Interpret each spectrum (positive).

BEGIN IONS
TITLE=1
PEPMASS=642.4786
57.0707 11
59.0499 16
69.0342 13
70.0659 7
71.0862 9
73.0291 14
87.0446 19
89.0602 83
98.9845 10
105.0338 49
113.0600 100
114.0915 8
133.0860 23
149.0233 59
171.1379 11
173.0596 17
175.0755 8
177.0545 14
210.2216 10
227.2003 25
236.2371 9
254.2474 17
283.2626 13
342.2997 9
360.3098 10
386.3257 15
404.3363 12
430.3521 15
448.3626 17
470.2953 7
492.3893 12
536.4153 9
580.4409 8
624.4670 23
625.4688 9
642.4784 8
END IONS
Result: Fragments with one fitting formula: 114.0915 C6H12NO+, 113.0600 C6H9O2+, 89.0602 C4H9O2+, 87.0446 C4H7O2+, 73.0291 C3H5O2+, 71.0862 C5H11+, 70.0659 C4H8N+, 69.0342 C4H5O+, 59.0499 C3H7O+, 57.0707 C4H9+. Possible markers: 89.0602 (polyethylene glycol unit). No formula scored well. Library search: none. tR 20.6 min.

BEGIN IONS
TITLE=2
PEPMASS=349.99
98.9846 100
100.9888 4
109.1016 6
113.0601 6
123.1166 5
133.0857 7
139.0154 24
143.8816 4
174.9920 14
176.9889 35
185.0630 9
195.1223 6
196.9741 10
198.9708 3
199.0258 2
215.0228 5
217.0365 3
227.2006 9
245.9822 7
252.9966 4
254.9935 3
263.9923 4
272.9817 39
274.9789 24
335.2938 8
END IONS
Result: Fragments with one fitting formula: 113.0601 C6H9O2+, 109.1016 C8H13+. No formula scored well. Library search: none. tR 20.6 min.

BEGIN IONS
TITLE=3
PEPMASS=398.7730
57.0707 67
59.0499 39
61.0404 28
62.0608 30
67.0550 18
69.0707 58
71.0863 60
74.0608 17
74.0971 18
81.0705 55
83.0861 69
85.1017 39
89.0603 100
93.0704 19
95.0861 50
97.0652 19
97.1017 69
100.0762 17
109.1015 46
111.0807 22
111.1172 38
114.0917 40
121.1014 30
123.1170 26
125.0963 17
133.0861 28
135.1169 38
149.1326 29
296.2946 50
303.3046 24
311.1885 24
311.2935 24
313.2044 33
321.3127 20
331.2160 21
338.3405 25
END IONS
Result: Fragments with one fitting formula: 149.1326 C11H17+, 135.1169 C10H15+, 133.0861 C6H13O3+, 125.0963 C8H13O+, 123.1170 C9H15+, 121.1014 C9H13+, 114.0917 C6H12NO+, 111.1172 C8H15+, 111.0807 C7H11O+, 109.1015 C8H13+, 100.0762 C5H10NO+, 97.1017 C7H13+, 97.0652 C6H9O+, 95.0861 C7H11+, 93.0704 C7H9+, 89.0603 C4H9O2+, 85.1017 C6H13+, 83.0861 C6H11+, 81.0705 C6H9+, 74.0971 C4H12N+, 74.0608 C3H8NO+, 71.0863 C5H11+, 69.0707 C5H9+, 67.0550 C5H7+, 62.0608 C2H8NO+, 59.0499 C3H7O+, 57.0707 C4H9+. Possible markers: 133.0861 (polyethylene glycol unit), 89.0603 (polyethylene glycol unit). No formula scored well. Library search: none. tR 20.6 min.

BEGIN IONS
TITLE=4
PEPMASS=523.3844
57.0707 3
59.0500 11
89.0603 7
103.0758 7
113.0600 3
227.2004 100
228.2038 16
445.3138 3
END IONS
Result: Fragments with one fitting formula: 103.0758 C5H11O2+, 89.0603 C4H9O2+, 59.0500 C3H7O+. No formula scored well. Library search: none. tR 20.6 min.

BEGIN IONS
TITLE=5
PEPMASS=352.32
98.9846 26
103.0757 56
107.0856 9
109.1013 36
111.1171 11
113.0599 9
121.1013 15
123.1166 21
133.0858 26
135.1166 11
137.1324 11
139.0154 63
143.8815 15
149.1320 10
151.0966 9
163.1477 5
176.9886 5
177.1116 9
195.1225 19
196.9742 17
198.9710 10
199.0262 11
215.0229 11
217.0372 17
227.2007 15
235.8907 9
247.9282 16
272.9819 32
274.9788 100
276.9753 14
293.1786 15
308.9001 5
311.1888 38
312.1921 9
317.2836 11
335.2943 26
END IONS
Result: Fragments with one fitting formula: 137.1324 C10H17+, 121.1013 C9H13+, 113.0599 C6H9O2+, 111.1171 C8H15+, 109.1013 C8H13+, 107.0856 C8H11+, 103.0757 C5H11O2+. No formula scored well. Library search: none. tR 20.6 min.

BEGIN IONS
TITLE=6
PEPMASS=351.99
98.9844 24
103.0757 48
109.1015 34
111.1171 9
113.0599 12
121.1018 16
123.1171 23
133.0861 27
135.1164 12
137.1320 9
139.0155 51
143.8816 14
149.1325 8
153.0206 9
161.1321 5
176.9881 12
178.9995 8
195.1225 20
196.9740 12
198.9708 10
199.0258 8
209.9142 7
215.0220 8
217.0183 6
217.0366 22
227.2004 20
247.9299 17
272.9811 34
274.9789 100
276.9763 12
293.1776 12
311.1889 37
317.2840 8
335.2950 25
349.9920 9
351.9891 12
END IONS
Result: Fragments with one fitting formula: 149.1325 C11H17+, 133.0861 C6H13O3+, 123.1171 C9H15+, 121.1018 C9H13+, 113.0599 C6H9O2+, 111.1171 C8H15+, 109.1015 C8H13+, 103.0757 C5H11O2+. Possible markers: 133.0861 (polyethylene glycol unit). No formula scored well. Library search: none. tR 20.6 min.

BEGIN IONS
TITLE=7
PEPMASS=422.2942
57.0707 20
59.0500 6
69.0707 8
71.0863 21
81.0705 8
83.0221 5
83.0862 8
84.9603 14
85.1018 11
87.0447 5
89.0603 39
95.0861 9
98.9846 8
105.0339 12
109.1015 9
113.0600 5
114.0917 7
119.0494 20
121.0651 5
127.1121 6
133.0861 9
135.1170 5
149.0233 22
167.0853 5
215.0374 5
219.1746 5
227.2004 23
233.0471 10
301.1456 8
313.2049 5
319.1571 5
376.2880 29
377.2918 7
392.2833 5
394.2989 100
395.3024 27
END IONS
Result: Fragments with one fitting formula: 133.0861 C6H13O3+, 127.1121 C8H15O+, 121.0651 C8H9O+, 114.0917 C6H12NO+, 113.0600 C6H9O2+, 109.1015 C8H13+, 95.0861 C7H11+, 89.0603 C4H9O2+, 87.0447 C4H7O2+, 85.1018 C6H13+, 83.0862 C6H11+, 81.0705 C6H9+, 71.0863 C5H11+, 69.0707 C5H9+, 59.0500 C3H7O+. Possible markers: 89.0603 (polyethylene glycol unit). No formula scored well. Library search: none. tR 20.7 min.

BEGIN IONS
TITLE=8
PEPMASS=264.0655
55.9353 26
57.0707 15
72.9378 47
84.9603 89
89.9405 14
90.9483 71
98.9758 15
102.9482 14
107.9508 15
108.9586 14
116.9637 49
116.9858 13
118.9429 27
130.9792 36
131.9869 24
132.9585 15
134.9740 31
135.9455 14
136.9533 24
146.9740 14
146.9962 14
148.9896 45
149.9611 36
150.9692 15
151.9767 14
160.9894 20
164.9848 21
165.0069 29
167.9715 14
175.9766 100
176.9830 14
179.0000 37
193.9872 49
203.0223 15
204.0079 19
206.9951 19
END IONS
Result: Reads as iron adduct ion (FeC10H19NO2Na+). tR 20.7 min.

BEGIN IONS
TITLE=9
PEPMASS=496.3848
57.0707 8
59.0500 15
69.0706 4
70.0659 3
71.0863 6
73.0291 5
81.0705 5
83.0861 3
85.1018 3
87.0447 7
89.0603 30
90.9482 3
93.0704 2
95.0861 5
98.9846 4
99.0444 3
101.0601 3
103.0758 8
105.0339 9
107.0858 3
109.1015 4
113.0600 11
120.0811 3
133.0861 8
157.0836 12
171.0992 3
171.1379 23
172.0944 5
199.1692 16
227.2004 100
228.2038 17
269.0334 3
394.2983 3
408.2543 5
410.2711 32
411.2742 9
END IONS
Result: Fragments with one fitting formula: 133.0861 C6H13O3+, 113.0600 C6H9O2+, 103.0758 C5H11O2+, 95.0861 C7H11+, 89.0603 C4H9O2+, 87.0447 C4H7O2+, 81.0705 C6H9+, 71.0863 C5H11+, 59.0500 C3H7O+, 57.0707 C4H9+. Possible markers: 89.0603 (polyethylene glycol unit). No formula scored well. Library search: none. tR 20.7 min.

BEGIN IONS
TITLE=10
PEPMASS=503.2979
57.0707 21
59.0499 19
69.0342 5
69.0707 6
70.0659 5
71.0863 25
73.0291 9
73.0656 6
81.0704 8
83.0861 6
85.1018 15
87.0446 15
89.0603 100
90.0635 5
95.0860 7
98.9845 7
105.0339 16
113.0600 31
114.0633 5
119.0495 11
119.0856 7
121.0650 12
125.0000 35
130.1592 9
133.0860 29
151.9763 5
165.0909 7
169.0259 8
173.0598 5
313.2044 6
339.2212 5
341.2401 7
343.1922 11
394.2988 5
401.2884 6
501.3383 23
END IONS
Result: Fragments with one fitting formula: 130.1592 C8H20N+, 121.0650 C8H9O+, 119.0856 C9H11+, 113.0600 C6H9O2+, 95.0860 C7H11+, 89.0603 C4H9O2+, 87.0446 C4H7O2+, 85.1018 C6H13+, 83.0861 C6H11+, 81.0704 C6H9+, 73.0656 C4H9O+, 73.0291 C3H5O2+, 71.0863 C5H11+, 69.0707 C5H9+, 69.0342 C4H5O+, 59.0499 C3H7O+, 57.0707 C4H9+. Possible markers: 89.0603 (polyethylene glycol unit). No formula scored well. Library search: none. tR 20.7 min.

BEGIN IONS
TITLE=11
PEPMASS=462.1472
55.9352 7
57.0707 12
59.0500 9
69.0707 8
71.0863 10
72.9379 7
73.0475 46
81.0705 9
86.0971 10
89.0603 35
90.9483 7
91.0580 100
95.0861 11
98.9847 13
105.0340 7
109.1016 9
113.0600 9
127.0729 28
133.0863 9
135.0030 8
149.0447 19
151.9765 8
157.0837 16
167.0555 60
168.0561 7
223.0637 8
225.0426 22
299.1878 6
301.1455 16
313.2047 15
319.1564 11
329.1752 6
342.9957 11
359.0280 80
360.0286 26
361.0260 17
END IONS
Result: Likely siloxane background ion. tR 20.7 min.

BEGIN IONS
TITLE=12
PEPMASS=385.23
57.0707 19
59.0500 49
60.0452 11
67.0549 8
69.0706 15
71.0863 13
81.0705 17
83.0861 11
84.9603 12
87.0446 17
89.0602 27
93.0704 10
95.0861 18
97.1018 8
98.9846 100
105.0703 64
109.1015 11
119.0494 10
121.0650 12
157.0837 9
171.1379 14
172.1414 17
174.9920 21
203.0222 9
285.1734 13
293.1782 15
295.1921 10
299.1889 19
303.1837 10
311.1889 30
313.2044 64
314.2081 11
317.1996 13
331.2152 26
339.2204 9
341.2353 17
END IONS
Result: Fragments with one fitting formula: 121.0650 C8H9O+, 109.1015 C8H13+, 105.0703 C8H9+, 97.1018 C7H13+, 95.0861 C7H11+, 93.0704 C7H9+, 89.0602 C4H9O2+, 87.0446 C4H7O2+, 83.0861 C6H11+, 81.0705 C6H9+, 71.0863 C5H11+, 69.0706 C5H9+, 67.0549 C5H7+, 60.0452 C2H6NO+, 59.0500 C3H7O+. Possible markers: 89.0602 (polyethylene glycol unit). No formula scored well. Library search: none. tR 20.7 min.

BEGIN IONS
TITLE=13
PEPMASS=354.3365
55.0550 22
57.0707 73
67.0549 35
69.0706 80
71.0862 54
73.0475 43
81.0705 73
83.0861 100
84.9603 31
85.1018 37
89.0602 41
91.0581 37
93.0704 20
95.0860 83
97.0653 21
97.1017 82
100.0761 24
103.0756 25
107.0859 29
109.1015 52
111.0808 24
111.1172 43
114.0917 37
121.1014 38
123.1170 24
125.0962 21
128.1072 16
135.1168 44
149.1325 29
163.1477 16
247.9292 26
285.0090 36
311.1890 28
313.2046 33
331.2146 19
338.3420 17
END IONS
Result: Fragments with one fitting formula: 149.1325 C11H17+, 135.1168 C10H15+, 128.1072 C7H14NO+, 125.0962 C8H13O+, 123.1170 C9H15+, 121.1014 C9H13+, 114.0917 C6H12NO+, 111.1172 C8H15+, 111.0808 C7H11O+, 109.1015 C8H13+, 107.0859 C8H11+, 103.0756 C5H11O2+, 100.0761 C5H10NO+, 97.1017 C7H13+, 97.0653 C6H9O+, 95.0860 C7H11+, 93.0704 C7H9+, 89.0602 C4H9O2+, 85.1018 C6H13+, 83.0861 C6H11+, 81.0705 C6H9+, 71.0862 C5H11+, 69.0706 C5H9+, 67.0549 C5H7+, 57.0707 C4H9+, 55.0550 C4H7+. Possible markers: 89.0602 (polyethylene glycol unit). No formula scored well. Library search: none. tR 20.7 min.

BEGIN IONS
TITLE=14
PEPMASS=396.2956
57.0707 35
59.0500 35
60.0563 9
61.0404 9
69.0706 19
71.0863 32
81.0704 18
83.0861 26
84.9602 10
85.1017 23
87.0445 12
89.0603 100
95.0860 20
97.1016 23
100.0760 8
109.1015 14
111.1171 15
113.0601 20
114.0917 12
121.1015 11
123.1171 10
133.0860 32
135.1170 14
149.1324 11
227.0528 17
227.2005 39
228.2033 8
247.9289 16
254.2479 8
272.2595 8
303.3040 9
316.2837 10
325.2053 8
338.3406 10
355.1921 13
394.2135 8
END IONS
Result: Fragments with one fitting formula: 135.1170 C10H15+, 123.1171 C9H15+, 121.1015 C9H13+, 114.0917 C6H12NO+, 113.0601 C6H9O2+, 111.1171 C8H15+, 109.1015 C8H13+, 100.0760 C5H10NO+, 97.1016 C7H13+, 95.0860 C7H11+, 89.0603 C4H9O2+, 87.0445 C4H7O2+, 85.1017 C6H13+, 83.0861 C6H11+, 81.0704 C6H9+, 71.0863 C5H11+, 69.0706 C5H9+, 59.0500 C3H7O+, 57.0707 C4H9+. Possible markers: 89.0603 (polyethylene glycol unit). No formula scored well. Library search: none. tR 20.7 min.

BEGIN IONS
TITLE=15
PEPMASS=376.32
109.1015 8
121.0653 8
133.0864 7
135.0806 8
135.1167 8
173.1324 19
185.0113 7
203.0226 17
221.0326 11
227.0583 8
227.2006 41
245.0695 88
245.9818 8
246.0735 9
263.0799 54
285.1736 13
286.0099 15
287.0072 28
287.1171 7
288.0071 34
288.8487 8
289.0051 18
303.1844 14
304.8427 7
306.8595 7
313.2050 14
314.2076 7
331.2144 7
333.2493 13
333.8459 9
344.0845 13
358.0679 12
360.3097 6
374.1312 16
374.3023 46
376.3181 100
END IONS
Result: Fragments with one fitting formula: 133.0864 C6H13O3+, 121.0653 C8H9O+, 109.1015 C8H13+. No formula scored well. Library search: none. tR 20.7 min.

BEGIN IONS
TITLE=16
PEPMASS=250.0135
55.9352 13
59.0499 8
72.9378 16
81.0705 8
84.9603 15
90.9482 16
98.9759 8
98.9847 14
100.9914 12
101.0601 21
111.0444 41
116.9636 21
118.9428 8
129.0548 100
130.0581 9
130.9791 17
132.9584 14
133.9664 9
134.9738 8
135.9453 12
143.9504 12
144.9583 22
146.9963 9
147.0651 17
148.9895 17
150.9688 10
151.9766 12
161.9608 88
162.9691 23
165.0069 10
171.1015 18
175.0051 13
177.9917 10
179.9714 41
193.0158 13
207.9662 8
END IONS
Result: Reads as iron adduct ion (FeC8H10N4O2+). tR 20.7 min.

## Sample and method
Source: Theonella swinhoei
Mass spectrometer: Q Exactive
Preparation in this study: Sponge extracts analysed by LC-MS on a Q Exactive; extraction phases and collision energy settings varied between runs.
Title: Theonella swinhoei (white chemotype)
Accession: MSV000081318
